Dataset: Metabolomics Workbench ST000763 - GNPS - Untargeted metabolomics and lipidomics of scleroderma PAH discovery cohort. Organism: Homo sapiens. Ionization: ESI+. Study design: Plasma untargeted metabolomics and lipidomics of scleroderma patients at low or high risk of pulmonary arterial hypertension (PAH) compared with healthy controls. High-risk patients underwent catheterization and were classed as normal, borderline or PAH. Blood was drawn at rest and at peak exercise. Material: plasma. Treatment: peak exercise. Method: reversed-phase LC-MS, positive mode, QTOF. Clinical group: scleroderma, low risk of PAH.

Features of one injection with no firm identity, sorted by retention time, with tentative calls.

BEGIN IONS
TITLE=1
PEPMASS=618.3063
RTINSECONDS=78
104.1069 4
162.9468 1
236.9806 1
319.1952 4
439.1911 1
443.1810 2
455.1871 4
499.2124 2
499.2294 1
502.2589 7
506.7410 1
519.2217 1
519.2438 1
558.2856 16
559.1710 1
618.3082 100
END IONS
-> Precursor loses C2H4O2 to 558.2856. Fragments with one fitting formula: 104.1069 C5H14NO+. Possible markers: 104.1069 (choline).

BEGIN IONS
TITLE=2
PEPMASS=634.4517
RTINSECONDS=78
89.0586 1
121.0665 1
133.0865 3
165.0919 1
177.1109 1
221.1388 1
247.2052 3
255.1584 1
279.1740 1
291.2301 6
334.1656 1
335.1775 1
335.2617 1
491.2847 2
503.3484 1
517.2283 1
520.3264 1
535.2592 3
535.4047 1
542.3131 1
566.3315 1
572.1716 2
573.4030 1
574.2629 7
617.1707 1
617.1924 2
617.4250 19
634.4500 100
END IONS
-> [M+NH4]+ of C33H60O10; best candidate, uncertain: Nonoxynol-9, CCCCCCCCCc1ccc(OCCOCCOCCOCCOCCOCCOCCOCCOCCO)cc1. Class: Phenol ethers. (p = 0.60).
Peak formulas, by exact mass: 133.0865 C6H13O3+; 165.0919 C10H13O2+; 221.1388 C10H21O5+; 247.2052 C17H27O+; 255.1584 C14H23O4+; 279.1740 C20H23O+; 291.2301 C19H31O2+; 334.1656 C18H24NO5+; 491.2847 C24H43O10+ (loss of C9H21N); 573.4030 C31H57O9+ (loss of C2H7NO); 617.4250 C33H61O10+ (loss of NH3); 634.4500 C33H64NO10+ precursor
Candidates for C33H60O10 [M+NH4]+, with the chance of each: Nonoxynol-9, CCCCCCCCCc1ccc(OCCOCCOCCOCCOCCOCCOCCOCCOCCO)cc1, p=60%; CCC(C)CCC(CC)c1ccc(OCCOCCOCCOCCOCCOCCOCCOCCOCCO)cc1, p=7%; CCC(C)CC(C)(CC)c1ccc(OCCOCCOCCOCCOCCOCCOCCOCCOCCO)cc1, p=6%; CCCCCCC(C)(C)c1ccc(OCCOCCOCCOCCOCCOCCOCCOCCOCCO)cc1, p=4%; not listed, p=23%

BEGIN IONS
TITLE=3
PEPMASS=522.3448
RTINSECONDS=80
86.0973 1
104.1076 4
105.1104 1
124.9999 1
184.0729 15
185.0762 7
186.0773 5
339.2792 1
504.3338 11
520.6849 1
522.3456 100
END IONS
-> Precursor loses H2O to 504.3338. Fragments with one fitting formula: 104.1076 C5H14NO+. Possible markers: 104.1076 (choline).

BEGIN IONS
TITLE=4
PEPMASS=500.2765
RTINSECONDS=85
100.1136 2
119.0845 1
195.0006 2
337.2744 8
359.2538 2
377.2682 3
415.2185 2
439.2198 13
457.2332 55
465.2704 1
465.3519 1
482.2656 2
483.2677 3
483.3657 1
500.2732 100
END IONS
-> Probably LPE 18:2, C23H44NO7P, as [M+Na]+. This scan alone may not settle the call. (p = 0.87).
Peak formulas, by exact mass: 337.2744 C21H37O3+ (loss of C2H7NNaO4P); 377.2682 C21H38NaO4+ (loss of C2H6NO3P); 439.2198 C21H37NaO6P+ (loss of C2H7NO); 457.2332 C21H39NaO7P+ (loss of C2H5N); 500.2732 C23H44NNaO7P+ precursor

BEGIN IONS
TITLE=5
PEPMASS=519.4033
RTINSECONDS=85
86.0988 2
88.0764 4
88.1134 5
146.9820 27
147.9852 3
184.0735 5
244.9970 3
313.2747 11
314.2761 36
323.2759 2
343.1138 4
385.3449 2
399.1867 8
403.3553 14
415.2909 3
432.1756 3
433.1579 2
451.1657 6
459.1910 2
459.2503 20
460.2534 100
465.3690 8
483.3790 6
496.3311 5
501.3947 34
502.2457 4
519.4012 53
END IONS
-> Best ion formula, uncertain: C32H55O5+. Another ion of the same compound would help confirm this.

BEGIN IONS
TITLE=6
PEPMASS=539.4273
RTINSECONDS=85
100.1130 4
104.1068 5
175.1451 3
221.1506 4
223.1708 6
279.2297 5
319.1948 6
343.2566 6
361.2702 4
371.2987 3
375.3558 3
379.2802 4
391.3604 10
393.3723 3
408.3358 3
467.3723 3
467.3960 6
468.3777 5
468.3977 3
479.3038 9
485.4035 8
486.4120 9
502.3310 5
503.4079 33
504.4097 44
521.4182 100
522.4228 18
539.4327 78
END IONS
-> Best ion formula, uncertain: C32H59O6+. This scan alone may not settle the call. (p = 0.71).
Peak formulas, by exact mass: 223.1708 C14H23O2+; 503.4079 C32H55O4+ (loss of 2 H2O); 521.4182 C32H57O5+ (loss of H2O); 539.4327 C32H59O6+ precursor
Candidates for C32H58O6 [M+H]+, with the chance of each: 13,20-dioxodotriacontanedioic acid, O=C(O)CCCCCCCCCCCC(=O)CCCCCCC(=O)CCCCCCCCCCCC(=O)O, p=12%; not listed, p=88%

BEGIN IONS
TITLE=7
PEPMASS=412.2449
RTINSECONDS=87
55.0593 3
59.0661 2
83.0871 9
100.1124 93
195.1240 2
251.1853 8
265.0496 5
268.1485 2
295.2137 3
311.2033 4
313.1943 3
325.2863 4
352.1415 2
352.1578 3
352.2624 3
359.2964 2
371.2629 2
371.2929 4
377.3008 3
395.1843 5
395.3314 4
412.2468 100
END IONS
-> Fragments with one fitting formula: 100.1124 C6H14N+. Ranked ion formulas (unconfirmed): C18H39NO7P+ 0.24.

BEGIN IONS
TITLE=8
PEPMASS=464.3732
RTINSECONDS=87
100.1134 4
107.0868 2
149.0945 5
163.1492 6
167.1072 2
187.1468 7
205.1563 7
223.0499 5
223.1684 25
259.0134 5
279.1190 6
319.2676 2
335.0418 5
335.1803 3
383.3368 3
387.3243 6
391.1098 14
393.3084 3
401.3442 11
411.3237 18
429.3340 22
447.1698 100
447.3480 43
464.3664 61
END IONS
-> Precursor loses NH3 to 447.3480. Fragments with one fitting formula: 163.1492 C12H19+.

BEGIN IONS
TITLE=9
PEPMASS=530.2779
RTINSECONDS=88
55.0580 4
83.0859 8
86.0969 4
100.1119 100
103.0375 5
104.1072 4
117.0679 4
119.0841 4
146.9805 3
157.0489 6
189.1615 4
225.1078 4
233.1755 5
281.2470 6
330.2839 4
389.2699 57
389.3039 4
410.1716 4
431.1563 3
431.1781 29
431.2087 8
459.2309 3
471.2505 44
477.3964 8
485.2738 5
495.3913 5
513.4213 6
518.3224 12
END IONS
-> Fragments with one fitting formula: 100.1119 C6H14N+, 83.0859 C6H11+.

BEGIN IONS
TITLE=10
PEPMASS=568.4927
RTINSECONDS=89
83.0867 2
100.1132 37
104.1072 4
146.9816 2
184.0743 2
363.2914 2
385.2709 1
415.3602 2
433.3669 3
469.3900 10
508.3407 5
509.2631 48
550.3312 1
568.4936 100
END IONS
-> Fragments with one fitting formula: 104.1072 C5H14NO+, 100.1132 C6H14N+, 83.0867 C6H11+.

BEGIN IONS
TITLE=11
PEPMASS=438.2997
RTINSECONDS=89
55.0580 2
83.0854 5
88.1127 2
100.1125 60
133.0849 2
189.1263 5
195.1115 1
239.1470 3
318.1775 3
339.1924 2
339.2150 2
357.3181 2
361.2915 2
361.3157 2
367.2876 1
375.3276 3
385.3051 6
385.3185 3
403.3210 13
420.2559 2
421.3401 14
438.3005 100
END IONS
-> Best ion formula, uncertain: C26H41NNaO3+. Another ion of the same compound would help confirm this. (p = 0.60).
Peak formulas, by exact mass: 83.0854 C6H11+; 100.1125 C6H14N+; 438.3005 C26H41NNaO3+ precursor

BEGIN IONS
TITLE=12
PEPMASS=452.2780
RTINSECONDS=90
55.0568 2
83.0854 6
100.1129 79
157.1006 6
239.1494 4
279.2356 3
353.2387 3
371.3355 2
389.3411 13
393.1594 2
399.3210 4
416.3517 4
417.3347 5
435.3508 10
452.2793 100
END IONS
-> Fragments with one fitting formula: 100.1129 C6H14N+, 83.0854 C6H11+.

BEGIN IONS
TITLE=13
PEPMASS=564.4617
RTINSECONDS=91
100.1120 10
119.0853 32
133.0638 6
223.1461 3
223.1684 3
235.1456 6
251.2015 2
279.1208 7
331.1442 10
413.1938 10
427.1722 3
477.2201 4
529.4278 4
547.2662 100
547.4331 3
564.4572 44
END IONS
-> Fragments with one fitting formula: 119.0853 C9H11+, 100.1120 C6H14N+.

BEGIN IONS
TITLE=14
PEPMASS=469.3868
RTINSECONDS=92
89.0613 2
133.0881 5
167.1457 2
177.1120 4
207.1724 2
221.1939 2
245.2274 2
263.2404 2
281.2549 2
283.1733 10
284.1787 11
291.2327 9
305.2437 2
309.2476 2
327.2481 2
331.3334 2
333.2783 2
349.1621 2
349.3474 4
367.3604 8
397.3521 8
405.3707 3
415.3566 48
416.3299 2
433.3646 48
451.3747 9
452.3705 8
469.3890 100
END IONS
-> Best ion formula, uncertain: C28H53O5+. This scan alone may not settle the call.

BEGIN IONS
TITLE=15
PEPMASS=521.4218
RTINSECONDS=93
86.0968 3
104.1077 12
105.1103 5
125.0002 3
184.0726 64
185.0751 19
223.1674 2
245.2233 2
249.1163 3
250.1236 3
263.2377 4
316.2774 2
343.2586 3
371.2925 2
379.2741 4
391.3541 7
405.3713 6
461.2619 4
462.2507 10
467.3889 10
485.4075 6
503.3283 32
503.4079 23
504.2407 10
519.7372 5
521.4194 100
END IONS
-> Precursor loses 3 H2O to 467.3889. Fragments with one fitting formula: 104.1077 C5H14NO+. Possible markers: 104.1077 (choline).

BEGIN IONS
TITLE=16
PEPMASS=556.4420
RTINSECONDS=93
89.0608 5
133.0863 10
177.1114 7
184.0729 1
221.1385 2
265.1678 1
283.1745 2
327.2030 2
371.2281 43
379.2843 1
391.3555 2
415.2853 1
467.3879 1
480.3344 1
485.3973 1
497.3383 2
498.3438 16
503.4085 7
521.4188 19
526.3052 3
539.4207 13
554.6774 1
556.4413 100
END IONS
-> Tentatively Octaethylene glycol monododecyl ether, CCCCCCCCCCCCOCCOCCOCCOCCOCCOCCOCCOCCO or a related isomer (C28H58O9, [M+NH4]+). Class: Organooxygen compounds. (p = 0.60).
Peak formulas, by exact mass: 89.0608 C4H9O2+; 133.0863 C6H13O3+; 177.1114 C8H17O4+; 327.2030 C14H31O8+; 371.2281 C16H35O9+ (loss of C12H27N); 391.3555 C26H47O2+ (loss of C2H15NO7); 556.4413 C28H62NO9+ precursor
Candidates for C28H58O9 [M+NH4]+, with the chance of each: Octaethylene glycol monododecyl ether, CCCCCCCCCCCCOCCOCCOCCOCCOCCOCCOCCOCCO, p=60%; CCCCCCCCCCC(C)OCCOCCOCCOCCOCCOCCOCCOCCO (in silico), p=3%; not listed, p=37%

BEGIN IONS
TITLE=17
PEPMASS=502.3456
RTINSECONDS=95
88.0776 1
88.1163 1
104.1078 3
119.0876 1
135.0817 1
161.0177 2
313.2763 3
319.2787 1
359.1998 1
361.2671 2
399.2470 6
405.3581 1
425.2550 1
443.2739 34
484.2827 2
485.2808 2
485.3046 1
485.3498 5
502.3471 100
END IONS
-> Precursor loses C3H9N to 443.2739. Fragments with one fitting formula: 104.1078 C5H14NO+.

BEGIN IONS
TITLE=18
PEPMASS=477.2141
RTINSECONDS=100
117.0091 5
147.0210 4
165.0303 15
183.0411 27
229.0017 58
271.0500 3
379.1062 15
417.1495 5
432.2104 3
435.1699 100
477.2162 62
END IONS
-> Best ion formula, uncertain: C22H39O7P2+. Class: Benzene and substituted derivatives. (p = 0.74).
Peak formulas, by exact mass: 147.0210 C5H8O3P+; 165.0303 C5H10O4P+; 229.0017 C5H11O6P2+; 379.1062 C15H25O7P2+ (loss of C7H14); 435.1699 C19H33O7P2+ (loss of C3H6); 477.2162 C22H39O7P2+ precursor

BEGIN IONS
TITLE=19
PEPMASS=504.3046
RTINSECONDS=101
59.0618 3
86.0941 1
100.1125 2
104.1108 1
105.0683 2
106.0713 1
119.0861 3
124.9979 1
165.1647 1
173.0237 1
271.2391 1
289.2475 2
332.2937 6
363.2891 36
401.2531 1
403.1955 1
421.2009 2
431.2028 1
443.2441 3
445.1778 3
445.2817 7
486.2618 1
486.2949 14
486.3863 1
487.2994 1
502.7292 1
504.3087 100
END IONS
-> Probably LPE 20:3, C25H46NO7P, as [M+H]+. (p = 0.80).
Peak formulas, by exact mass: 100.1125 C6H14N+; 119.0861 C9H11+; 332.2937 C22H38NO+ (loss of C3H9O6P); 363.2891 C23H39O3+ (loss of C2H8NO4P); 486.2949 C25H45NO6P+ (loss of H2O); 504.3087 C25H47NO7P+ precursor
